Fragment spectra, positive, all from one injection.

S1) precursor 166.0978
{"peakList": {"103.0542": 11, "107.0602": 19, "120.0808": 402, "121.0843": 63, "124.0870": [1000, "C6H10N3+ (loss of C2H2O)"], "125.0710": [109, "C6H9N2O+ (loss of C2H3N)"], "125.0909": 83, "131.0494": 10, "166.0977": [187, "C8H12N3O+ precursor"]}}
Assignment: Likely formula C8H11N3O ([M+H]+, ion C8H12N3O+). Estimated probability 0.85. tR 98 s.

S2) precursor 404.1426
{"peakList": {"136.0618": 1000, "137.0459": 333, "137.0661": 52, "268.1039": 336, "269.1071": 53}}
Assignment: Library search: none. Tentative formulas, best first: C15H18N9O5+ (82% of fragment height). Fragments with one fitting formula: 137.0459 C5H5N4O+, 136.0618 C5H6N5+. tR 104 s.

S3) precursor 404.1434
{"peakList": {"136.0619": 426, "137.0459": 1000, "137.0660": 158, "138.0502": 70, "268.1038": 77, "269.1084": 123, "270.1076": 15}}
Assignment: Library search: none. No confident formula. Fragments with one fitting formula: 137.0459 C5H5N4O+, 136.0619 C5H6N5+. tR 108 s.

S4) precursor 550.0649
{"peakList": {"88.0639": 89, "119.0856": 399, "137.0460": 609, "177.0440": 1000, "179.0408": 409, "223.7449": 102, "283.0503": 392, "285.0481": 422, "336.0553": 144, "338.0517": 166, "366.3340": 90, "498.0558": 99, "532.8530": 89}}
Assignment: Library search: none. No confident formula. Fragments with one fitting formula: 137.0460 C5H5N4O+, 119.0856 C9H11+. tR 110 s.

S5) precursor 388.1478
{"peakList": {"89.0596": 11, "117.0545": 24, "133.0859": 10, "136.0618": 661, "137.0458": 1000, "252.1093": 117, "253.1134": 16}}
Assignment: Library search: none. Tentative formulas, best first: C15H26N5O3S2+ (100% of fragment height). Fragments with one fitting formula: 137.0458 C5H5N4O+, 136.0618 C5H6N5+. tR 112 s.

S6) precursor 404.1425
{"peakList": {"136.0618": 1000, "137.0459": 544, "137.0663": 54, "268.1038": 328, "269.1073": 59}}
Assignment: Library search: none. Tentative formulas, best first: C15H18N9O5+ (83% of fragment height); C15H26N5O4S2+ (92% of fragment height). Fragments with one fitting formula: 137.0459 C5H5N4O+, 136.0618 C5H6N5+. tR 119 s.

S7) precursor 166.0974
{"peakList": {"103.0544": 22, "120.0808": 443, "121.0841": 70, "124.0870": [1000, "C6H10N3+ (loss of C2H2O)"], "125.0710": [81, "C6H9N2O+ (loss of C2H3N)"], "125.0825": 16, "125.0905": 87, "131.0490": 12, "166.0976": [211, "C8H12N3O+ precursor"]}}
Assignment: Likely formula C8H11N3O ([M+H]+, ion C8H12N3O+). Estimated probability 0.85. tR 124 s.

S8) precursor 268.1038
{"peakList": {"133.0495": 11, "136.0618": [1000, "C5H6N5+ (loss of C5H8O4)"], "137.0458": [847, "C5H5N4O+ (loss of C5H9NO3)"], "268.1037": [132, "C10H14N5O4+ precursor"]}}
Assignment: [M+H]+ of C10H13N5O4; a weak lead is Adenosine, Nc1ncnc2c1ncn2C1OC(CO)C(O)C1O or something close to it. Estimated probability 0.61. tR 140 s.
Ranked candidates for C10H13N5O4 [M+H]+: Adenosine, Nc1ncnc2c1ncn2C1OC(CO)C(O)C1O: 47% | 2-(hydroxymethyl)-5-(2-imino-1H-purin-9-yl)oxolane-3,4-diol, N=c1nc2c(c[nH]1)ncn2C1OC(CO)C(O)C1O: 6% | 2-(6-aminopurin-9-yl)-5-methoxyoxolane-3,4-diol, COC1OC(n2cnc3c(N)ncnc32)C(O)C1O: 4% | none of these: 43%

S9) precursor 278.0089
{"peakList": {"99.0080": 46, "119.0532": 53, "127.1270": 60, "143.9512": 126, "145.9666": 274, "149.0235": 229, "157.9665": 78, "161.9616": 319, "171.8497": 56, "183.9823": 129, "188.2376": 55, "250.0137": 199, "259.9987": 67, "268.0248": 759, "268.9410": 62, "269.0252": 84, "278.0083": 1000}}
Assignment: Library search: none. No confident formula. Neutral losses: CO to 250.0137, C5H8O4 to 145.9666. Fragments with one fitting formula: 99.0080 C4H3O3+. tR 145 s.

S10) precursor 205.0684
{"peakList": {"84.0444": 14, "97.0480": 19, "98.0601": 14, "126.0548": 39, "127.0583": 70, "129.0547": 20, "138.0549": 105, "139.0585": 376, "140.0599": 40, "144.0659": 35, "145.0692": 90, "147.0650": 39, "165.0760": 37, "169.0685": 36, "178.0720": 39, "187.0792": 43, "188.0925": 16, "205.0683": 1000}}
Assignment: Ion formula C6H14NaO6+; adduct and structure open. This ion alone may not settle the call. tR 145 s.

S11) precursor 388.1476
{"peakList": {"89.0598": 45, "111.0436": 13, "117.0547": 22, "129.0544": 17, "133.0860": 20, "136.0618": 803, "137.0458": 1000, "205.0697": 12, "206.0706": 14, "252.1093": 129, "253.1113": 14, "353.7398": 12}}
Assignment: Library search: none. Tentative formulas, best first: C14H22N5O8+ (93% of fragment height). Fragments with one fitting formula: 137.0458 C5H5N4O+, 136.0618 C5H6N5+. tR 147 s.

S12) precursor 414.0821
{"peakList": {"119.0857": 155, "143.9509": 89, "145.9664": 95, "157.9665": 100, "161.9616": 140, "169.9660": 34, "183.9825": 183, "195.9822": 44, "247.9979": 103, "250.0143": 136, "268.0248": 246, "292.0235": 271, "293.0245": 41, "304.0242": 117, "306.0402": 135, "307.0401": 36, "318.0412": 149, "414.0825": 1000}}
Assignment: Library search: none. No confident formula. Neutral losses: C6H10O4 to 268.0248. Fragments with one fitting formula: 119.0857 C9H11+. tR 147 s.

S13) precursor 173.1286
{"peakList": {"86.0965": 10, "113.1074": [53, "C6H13N2+ (loss of C2H4O2)"], "114.0914": [1000, "C6H12NO+ from *CCCCNC(C)=O"], "115.0948": 83, "131.1180": [528, "C6H15N2O+ (loss of C2H2O)"], "132.1216": 43, "155.1181": 10, "173.1286": [114, "C8H17N2O2+ precursor"]}}
Assignment: Likely N-(4-acetamidobutyl)acetamide, CC(=O)NCCCCNC(C)=O (C8H16N2O2, [M+H]+). Estimated probability 0.77. tR 148 s.
Ranked candidates for C8H16N2O2 [M+H]+: N-(4-acetamidobutyl)acetamide, CC(=O)NCCCCNC(C)=O: 77% | none of these: 23%

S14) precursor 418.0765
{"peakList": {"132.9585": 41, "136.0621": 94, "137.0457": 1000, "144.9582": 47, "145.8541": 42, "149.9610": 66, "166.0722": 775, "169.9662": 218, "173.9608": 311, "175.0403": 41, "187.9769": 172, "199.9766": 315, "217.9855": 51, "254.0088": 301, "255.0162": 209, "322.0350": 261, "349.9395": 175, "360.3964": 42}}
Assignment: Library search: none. No confident formula. Fragments with one fitting formula: 166.0722 C6H8N5O+, 137.0457 C5H5N4O+, 136.0621 C5H6N5+. tR 148 s.

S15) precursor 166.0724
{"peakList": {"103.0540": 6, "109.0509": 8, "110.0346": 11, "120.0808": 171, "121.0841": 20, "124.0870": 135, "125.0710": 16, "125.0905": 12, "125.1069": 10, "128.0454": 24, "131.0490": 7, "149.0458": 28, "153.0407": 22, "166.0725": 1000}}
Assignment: Best ion formula, uncertain: C6H8N5O+. tR 161 s.

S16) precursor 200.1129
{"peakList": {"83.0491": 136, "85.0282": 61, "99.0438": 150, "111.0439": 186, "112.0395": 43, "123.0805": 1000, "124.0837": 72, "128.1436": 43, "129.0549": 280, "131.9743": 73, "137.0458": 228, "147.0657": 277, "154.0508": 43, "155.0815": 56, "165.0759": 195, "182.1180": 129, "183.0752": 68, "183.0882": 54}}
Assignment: Ion formula C6H18NO6+; adduct and structure open. tR 162 s.

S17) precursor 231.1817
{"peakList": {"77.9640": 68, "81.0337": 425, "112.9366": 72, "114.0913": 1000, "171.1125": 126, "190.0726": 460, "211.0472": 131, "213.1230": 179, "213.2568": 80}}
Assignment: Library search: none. No confident formula. Fragments with one fitting formula: 171.1125 C8H15N2O2+, 114.0913 C6H12NO+. tR 165 s.

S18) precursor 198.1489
{"peakList": {"98.0966": [310, "C6H12N+ (loss of C5H8O2)"], "100.0758": [220, "C5H10NO+ (loss of C6H10O)"], "100.1122": [314, "C6H14N+ (loss of C5H6O2)"], "101.0598": [413, "C5H9O2+ (loss of C6H11N)"], "101.1158": 47, "118.1224": [439, "C6H16NO+ (loss of C5H4O)"], "121.1012": [297, "C9H13+ (loss of C2H7NO2)"], "122.0966": [271, "C8H12N+ (loss of C3H8O2)"], "122.1045": 52, "123.0805": [1000, "C8H11O+ (loss of C3H9NO)"], "124.0835": 47, "141.0912": [295, "C8H13O2+ (loss of C3H7N)"], "153.0483": 51, "154.0553": 47, "155.0641": 171, "181.0761": 76, "181.0966": 42, "198.1489": [680, "C11H20NO2+ precursor"]}}
Assignment: Likely formula C11H19NO2 ([M+H]+, ion C11H20NO2+). Estimated probability 0.84. tR 165 s.

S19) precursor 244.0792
{"peakList": {"100.0757": [51, "C5H10NO+ (loss of C3H5NaO5)"], "112.0509": 27, "123.0803": [94, "C8H11O+ (loss of H4NNaO5)"], "126.0548": [51, "C6H8NO2+ (loss of C2H7NaO4)"], "138.0551": [65, "C7H8NO2+ (loss of CH7NaO4)"], "142.0875": 13, "144.0656": [22, "C6H10NO3+ (loss of C2H5NaO3)"], "162.1985": 15, "168.0656": [22, "C8H10NO3+ (loss of H5NaO3)"], "186.0762": [51, "C8H12NO4+ (loss of H3NaO2)"], "204.0868": [29, "C8H14NO5+ (loss of HNaO)"], "226.0690": [189, "C8H13NNaO5+ (loss of H2O)"], "227.0710": 13, "244.0791": [1000, "C8H15NNaO6+ precursor"]}}
Assignment: [M+Na]+ of C8H15NO6; probably N-acetylglucosamine, CC(=O)NC1C(O)OC(CO)C(O)C1O or a near isomer. Class: Organooxygen compounds. Estimated probability 0.76. tR 166 s.
Ranked candidates for C8H15NO6 [M+Na]+: N-acetylglucosamine, CC(=O)NC1C(O)OC(CO)C(O)C1O: 36% | N-Acetyl-D-Mannosamine, CC(=O)NC(C=O)C(O)C(O)C(O)CO: 6% | CC(=O)NC1C(O)C(O)OC(CO)C1O: 3% | none of these: 55%

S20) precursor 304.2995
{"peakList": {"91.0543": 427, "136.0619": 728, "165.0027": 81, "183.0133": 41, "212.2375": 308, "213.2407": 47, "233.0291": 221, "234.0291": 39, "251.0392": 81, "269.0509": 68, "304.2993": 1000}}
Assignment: Ion formula C21H38N+; adduct and structure open. tR 167 s.

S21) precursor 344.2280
{"peakList": {"87.0445": 34, "89.0598": [1000, "C4H9O2+"], "106.0862": 55, "116.8527": 41, "133.0859": [753, "C6H13O3+"], "134.0891": 62, "136.0617": 55, "177.1129": [164, "C8H17O4+ (loss of C6H17NO4)"], "239.1511": 37, "288.1770": 38, "327.2024": [393, "C14H31O8+ (loss of NH3)"], "328.2047": 88}}
Assignment: [M+NH4]+ of C14H30O8; best candidate, uncertain: heptaethylene glycol, OCCOCCOCCOCCOCCOCCOCCO. Estimated probability 0.66. tR 177 s.
Ranked candidates for C14H30O8 [M+NH4]+: heptaethylene glycol, OCCOCCOCCOCCOCCOCCOCCO: 66% | none of these: 34%

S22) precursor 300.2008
{"peakList": {"87.0441": 22, "89.0598": [1000, "C4H9O2+ from *CCOCCO"], "90.0632": 24, "112.0506": 47, "120.8411": 24, "133.0860": [539, "C6H13O3+ from *CCOCCOCCO"], "168.0516": 101, "177.1124": 146, "195.1225": 30, "210.0465": 98, "255.0166": 32, "283.1749": [425, "C12H27O7+ (loss of NH3)"], "284.1788": 90}}
Assignment: Likely Hexaethylene glycol, OCCOCCOCCOCCOCCOCCO (C12H26O7, [M+NH4]+). Estimated probability 0.71. tR 180 s.
Ranked candidates for C12H26O7 [M+NH4]+: Hexaethylene glycol, OCCOCCOCCOCCOCCOCCO: 71% | none of these: 29%

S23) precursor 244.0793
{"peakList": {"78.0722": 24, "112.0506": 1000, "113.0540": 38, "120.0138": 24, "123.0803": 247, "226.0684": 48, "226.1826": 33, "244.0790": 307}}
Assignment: Ion formula C8H15NNaO6+; adduct and structure open. This ion alone may not settle the call. tR 181 s.

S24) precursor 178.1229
{"peakList": {"88.0214": 91, "91.0544": [129, "C7H7+ (loss of C4H9NO)"], "111.9688": 32, "119.0494": [342, "C8H7O+ (loss of C3H9N)"], "120.0533": 37, "127.9016": 28, "137.0458": 107, "150.0549": 51, "155.9745": 59, "160.1123": [30, "C11H14N+ (loss of H2O)"], "178.1227": [1000, "C11H16NO+ precursor"]}}
Assignment: Ion formula C11H16NO+; adduct and structure open. A better scan would help confirm this. Estimated probability 0.97. tR 187 s.
Ranked candidates for C11H16NO [M]+: [(E)-2-(4-hydroxyphenyl)ethenyl]-trimethylazanium, C[N+](C)(C)C=Cc1ccc(O)cc1: 9% | trimethyl(phenacyl)azanium, C[N+](C)(C)CC(=O)c1ccccc1: 3% | none of these: 88%

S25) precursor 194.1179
{"peakList": {"86.1217": 36, "89.0598": 804, "126.0776": 75, "133.0154": 40, "133.0859": 197, "135.0439": [463, "C8H7O2+ (loss of C3H9N)"], "141.0867": 44, "148.1120": [36, "C10H14N+ (loss of CH2O2)"], "149.0599": [59, "C9H9O2+ (loss of C2H7N)"], "149.0710": 36, "150.0905": [58, "C9H12NO+ (loss of C2H4O)"], "152.0568": 35, "153.0606": 88, "154.0723": 363, "160.0224": 34, "176.1069": [139, "C11H14NO+ (loss of H2O)"], "177.1017": 38, "194.1173": [1000, "C11H16NO2+ precursor"]}}
Assignment: Best ion formula, uncertain: C11H16NO2+. Estimated probability 0.74. tR 188 s.

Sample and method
Organism: Homo sapiens
Acquired on: Q Exactive
Study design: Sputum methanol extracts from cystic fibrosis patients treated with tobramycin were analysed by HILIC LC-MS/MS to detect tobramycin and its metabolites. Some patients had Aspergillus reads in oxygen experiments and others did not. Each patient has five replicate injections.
Treatment: tobramycin
Extract: methanol, then water/methanol 4:1
Material: sputum
Method: HILIC positive DDA Q Exactive
Clinical group: cystic fibrosis
Aspergillus reads: present
Study: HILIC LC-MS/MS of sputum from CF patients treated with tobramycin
Tags: Cystic fibrosis, HILIC, Sputum
Accession: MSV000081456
